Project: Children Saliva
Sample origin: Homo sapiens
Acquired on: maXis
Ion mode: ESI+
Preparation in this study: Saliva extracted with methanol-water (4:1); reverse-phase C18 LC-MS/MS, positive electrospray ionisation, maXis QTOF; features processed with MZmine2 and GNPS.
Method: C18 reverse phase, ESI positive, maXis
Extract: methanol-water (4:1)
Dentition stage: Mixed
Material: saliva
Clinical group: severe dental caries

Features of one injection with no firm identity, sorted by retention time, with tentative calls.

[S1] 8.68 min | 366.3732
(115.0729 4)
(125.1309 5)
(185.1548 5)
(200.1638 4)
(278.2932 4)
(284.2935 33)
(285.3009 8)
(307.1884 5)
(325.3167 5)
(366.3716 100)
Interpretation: Composition C24H48NO+; not identified further.

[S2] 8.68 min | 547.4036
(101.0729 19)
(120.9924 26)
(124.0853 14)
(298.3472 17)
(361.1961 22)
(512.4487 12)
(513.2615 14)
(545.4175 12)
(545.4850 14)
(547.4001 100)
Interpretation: Best ion formula, uncertain: C30H59O6S+. This scan alone may not settle the call. Much of the strong signal is not assigned to this ion.

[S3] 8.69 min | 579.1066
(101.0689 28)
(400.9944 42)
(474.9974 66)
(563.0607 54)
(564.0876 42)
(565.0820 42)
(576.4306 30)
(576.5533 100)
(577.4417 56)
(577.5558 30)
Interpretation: No annotation.

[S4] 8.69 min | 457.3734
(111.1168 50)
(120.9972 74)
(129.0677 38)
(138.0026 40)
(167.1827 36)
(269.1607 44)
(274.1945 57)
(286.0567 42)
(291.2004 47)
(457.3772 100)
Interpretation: Small ions: 111.1168 C8H15+.

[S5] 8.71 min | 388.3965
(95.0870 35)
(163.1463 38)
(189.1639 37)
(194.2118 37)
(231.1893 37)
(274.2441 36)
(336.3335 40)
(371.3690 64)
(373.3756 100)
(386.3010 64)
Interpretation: Precursor loses NH3 to 371.3690.

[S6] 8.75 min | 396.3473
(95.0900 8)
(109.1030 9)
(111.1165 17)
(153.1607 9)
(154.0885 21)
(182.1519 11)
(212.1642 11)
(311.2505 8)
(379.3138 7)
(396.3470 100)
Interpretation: Best ion formula, uncertain: C24H46NO3+.

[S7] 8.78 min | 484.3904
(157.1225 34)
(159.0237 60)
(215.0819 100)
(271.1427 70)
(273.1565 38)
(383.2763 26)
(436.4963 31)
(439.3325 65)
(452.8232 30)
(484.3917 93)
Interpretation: Ranked ion formulas (unconfirmed): C26H56NNaO3P+ 0.20. Precursor loses C2H7N to 439.3325.

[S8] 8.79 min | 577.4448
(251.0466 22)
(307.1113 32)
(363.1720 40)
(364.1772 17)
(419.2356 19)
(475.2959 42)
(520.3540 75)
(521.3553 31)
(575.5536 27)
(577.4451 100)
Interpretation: Not annotated.
